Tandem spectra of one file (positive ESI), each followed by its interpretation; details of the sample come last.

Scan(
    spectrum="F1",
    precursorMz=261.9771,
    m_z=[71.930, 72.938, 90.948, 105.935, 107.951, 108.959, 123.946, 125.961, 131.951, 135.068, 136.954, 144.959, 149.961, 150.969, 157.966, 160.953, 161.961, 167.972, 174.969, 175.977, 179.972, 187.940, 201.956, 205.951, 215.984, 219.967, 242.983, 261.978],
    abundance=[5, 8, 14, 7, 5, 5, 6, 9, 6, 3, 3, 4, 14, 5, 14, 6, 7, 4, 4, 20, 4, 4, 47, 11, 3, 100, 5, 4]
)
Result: Reads as inorganic or metal-containing ion. It comes off at 6.4 min.

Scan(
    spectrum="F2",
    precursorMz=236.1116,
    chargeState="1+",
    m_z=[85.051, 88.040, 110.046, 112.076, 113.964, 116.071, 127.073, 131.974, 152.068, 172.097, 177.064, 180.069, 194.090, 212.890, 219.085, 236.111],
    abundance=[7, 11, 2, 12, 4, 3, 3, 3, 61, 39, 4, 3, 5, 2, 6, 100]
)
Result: [M+H]+ of C6H9N11; a weak lead is Nc1nc(N)nc(Nc2nc(N)nc(N)n2)n1 or something close to it. Class: Triazines. It comes off at 6.4 min.
Candidates for C6H9N11 [M+H]+, with the chance of each: Nc1nc(N)nc(Nc2nc(N)nc(N)n2)n1: 41%; none of these: 59%

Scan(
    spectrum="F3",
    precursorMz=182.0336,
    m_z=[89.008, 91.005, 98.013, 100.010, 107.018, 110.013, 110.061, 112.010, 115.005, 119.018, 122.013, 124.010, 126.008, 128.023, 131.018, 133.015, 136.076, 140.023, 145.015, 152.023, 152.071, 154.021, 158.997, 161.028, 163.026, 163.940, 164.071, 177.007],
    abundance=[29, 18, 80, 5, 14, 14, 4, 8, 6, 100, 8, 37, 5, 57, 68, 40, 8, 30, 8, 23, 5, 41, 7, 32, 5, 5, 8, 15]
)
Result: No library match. No confident formula. Precursor loses CH2O to 152.023, C2H2O to 140.023. It comes off at 6.4 min.

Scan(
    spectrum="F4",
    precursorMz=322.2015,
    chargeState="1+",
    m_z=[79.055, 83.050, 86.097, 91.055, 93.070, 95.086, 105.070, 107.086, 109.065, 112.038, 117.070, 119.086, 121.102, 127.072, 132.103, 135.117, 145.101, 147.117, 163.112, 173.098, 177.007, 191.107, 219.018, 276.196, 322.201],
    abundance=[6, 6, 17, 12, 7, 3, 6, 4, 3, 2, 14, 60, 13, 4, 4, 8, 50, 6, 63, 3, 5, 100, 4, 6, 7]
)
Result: [M+H]+ of C18H27NO4; a weak lead is CFA-L-isoleucine, CCC1C=C(C(=O)NC(C(=O)O)C(C)CC)C2CCC(=O)C2C1 or something close to it. It comes off at 6.5 min.
Candidates for C18H27NO4 [M+H]+, with the chance of each: CFA-L-isoleucine, CCC1C=C(C(=O)NC(C(=O)O)C(C)CC)C2CCC(=O)C2C1: 56%; none of these: 44%
Peak formulas, by exact mass: 79.055 C6H7+; 83.050 C5H7O+; 86.097 C5H12N+; 91.055 C7H7+; 93.070 C7H9+; 105.070 C8H9+; 107.086 C8H11+; 117.070 C9H9+; 119.086 C9H11+; 121.102 C9H13+; 132.103 C6H14NO2+; 135.117 C10H15+; 145.101 C11H13+; 147.117 C11H15+; 163.112 C11H15O+; 191.107 C12H15O2+; 276.196 C17H26NO2+; 322.201 C18H28NO4+ (precursor)

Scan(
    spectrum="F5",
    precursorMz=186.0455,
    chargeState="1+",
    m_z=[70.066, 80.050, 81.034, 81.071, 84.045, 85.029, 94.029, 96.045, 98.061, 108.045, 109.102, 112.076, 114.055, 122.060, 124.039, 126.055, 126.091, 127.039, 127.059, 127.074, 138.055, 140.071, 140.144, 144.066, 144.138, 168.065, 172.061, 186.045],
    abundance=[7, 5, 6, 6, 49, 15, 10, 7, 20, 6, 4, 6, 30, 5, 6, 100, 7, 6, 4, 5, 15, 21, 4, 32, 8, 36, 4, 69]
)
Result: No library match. No confident formula. Low-mass fragments fit 140.071 C7H10NO2+, 138.055 C7H8NO2+, 126.055 C6H8NO2+, 124.039 C6H6NO2+, 122.060 C7H8NO+, 114.055 C5H8NO2+, 112.076 C6H10NO+, 108.045 C6H6NO+, 98.061 C5H8NO+, 81.071 C6H9+. It comes off at 6.5 min.

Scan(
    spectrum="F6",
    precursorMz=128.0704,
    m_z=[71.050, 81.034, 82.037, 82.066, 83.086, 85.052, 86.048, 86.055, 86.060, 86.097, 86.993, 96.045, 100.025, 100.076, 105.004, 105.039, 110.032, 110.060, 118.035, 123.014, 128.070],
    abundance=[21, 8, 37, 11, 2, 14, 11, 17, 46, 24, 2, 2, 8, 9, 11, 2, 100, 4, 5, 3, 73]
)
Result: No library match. No confident formula. Precursor loses C2H2O to 86.060, CH2O2 to 82.066. Low-mass fragments fit 100.076 C5H10NO+, 86.060 C4H8NO+, 82.066 C5H8N+, 81.034 C5H5O+, 71.050 C4H7O+. It comes off at 6.7 min.

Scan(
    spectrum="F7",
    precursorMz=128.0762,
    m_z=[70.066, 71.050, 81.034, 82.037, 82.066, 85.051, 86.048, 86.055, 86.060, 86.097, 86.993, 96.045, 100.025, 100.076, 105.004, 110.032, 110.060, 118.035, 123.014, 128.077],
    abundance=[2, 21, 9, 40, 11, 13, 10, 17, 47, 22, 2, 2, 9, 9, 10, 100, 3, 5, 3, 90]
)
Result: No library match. No confident formula. It comes off at 6.7 min.

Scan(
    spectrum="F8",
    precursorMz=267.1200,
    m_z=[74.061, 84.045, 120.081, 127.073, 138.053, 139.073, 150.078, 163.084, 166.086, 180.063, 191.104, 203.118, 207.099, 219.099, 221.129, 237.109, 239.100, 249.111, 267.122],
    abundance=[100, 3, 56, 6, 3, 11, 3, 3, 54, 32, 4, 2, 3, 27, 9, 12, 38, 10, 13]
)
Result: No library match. No confident formula. Precursor loses H2O to 249.111, CH2O to 237.109. Low-mass fragments fit 120.081 C8H10N+, 74.061 C3H8NO+. It comes off at 6.7 min.

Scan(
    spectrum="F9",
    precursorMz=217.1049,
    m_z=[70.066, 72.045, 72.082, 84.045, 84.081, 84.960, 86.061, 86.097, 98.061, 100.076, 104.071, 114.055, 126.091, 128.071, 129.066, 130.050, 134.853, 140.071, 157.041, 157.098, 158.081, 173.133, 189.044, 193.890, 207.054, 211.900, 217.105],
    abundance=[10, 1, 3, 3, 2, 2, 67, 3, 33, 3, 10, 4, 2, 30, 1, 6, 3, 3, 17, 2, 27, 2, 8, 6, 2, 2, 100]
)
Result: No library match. No confident formula. Low-mass fragments fit 158.081 C7H12NO3+, 98.061 C5H8NO+, 86.061 C4H8NO+. It comes off at 6.8 min.

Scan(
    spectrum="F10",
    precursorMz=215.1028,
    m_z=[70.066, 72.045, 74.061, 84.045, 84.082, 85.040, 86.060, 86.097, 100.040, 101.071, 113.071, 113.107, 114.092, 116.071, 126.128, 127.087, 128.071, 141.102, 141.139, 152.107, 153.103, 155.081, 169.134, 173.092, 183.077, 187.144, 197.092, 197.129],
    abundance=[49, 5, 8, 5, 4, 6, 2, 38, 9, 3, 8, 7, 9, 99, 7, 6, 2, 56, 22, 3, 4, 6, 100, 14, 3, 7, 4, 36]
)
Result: Ion C9H15N2O4+, likely [M+H]+ of C9H14N2O4; structure open. It comes off at 6.8 min.
Candidates for C9H14N2O4 [M+H]+, with the chance of each: 1-(2-acetamidoacetyl)pyrrolidine-2-carboxylic acid, CC(=O)NCC(=O)N1CCCC1C(=O)O: 39%; none of these: 61%
Peak formulas, by exact mass: 70.066 C4H8N+; 72.045 C3H6NO+; 74.061 C3H8NO+; 84.045 C4H6NO+; 85.040 C3H5N2O+; 86.097 C5H12N+; 100.040 C4H6NO2+; 113.071 C5H9N2O+; 113.107 C6H13N2+; 114.092 C6H12NO+; 116.071 C5H10NO2+; 127.087 C6H11N2O+; 141.102 C7H13N2O+; 155.081 C7H11N2O2+; 173.092 C7H13N2O3+

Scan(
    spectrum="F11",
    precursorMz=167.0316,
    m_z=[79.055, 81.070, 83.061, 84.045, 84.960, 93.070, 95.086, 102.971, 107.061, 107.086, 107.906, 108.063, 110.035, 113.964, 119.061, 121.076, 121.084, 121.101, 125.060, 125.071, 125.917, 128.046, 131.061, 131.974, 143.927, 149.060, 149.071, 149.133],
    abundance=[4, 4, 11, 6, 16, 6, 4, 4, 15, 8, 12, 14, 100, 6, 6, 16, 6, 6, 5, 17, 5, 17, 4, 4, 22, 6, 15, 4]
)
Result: Tentative composition C6H8NaO4+. Another ion of the same compound would help confirm this. It comes off at 6.8 min.

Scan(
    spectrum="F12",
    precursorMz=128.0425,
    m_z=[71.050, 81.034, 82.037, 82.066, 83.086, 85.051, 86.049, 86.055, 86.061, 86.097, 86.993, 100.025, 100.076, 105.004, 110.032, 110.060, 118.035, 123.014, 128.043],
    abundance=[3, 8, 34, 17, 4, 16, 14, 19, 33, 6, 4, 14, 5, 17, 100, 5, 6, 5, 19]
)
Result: Tentative composition C6H7O3+. The selected precursor is its M+1 isotope peak. It comes off at 6.9 min.

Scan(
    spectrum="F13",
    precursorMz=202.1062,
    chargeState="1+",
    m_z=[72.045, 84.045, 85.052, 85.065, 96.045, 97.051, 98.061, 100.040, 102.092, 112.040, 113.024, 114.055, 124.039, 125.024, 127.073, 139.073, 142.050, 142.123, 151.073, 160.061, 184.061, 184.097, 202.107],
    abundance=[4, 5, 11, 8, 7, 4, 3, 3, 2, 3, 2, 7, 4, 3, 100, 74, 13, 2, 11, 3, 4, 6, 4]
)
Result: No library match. No confident formula. Low-mass fragments fit 142.050 C6H8NO3+, 114.055 C5H8NO2+, 96.045 C5H6NO+, 85.065 C5H9O+, 84.045 C4H6NO+. It comes off at 7.0 min.

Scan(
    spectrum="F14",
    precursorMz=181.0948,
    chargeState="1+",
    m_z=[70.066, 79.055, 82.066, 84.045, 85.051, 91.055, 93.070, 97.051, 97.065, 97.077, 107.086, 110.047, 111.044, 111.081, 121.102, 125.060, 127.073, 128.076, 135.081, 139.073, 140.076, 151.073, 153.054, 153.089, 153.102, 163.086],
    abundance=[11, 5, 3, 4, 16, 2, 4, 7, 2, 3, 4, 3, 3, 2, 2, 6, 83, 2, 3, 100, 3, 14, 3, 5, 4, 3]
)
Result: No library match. Tentative formulas, best first: C7H14N2NaO2+ (63% of fragment height). It comes off at 7.2 min.

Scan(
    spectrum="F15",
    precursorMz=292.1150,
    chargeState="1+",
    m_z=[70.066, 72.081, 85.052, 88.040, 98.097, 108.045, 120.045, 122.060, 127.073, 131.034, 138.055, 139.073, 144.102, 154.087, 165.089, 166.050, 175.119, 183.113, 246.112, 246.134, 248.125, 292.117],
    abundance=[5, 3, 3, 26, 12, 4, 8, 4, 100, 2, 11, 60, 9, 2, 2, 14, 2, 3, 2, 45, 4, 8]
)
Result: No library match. No confident formula. Low-mass fragments fit 144.102 C7H14NO2+, 138.055 C7H8NO2+, 98.097 C6H12N+, 88.040 C3H6NO2+, 70.066 C4H8N+. It comes off at 7.2 min.

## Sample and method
Study organism: Streptomyces
Acquired on: Q Exactive
Study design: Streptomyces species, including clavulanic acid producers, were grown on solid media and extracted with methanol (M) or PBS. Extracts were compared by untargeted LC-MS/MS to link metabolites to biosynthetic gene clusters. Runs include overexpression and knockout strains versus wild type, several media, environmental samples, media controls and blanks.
Extract: methanol
Title: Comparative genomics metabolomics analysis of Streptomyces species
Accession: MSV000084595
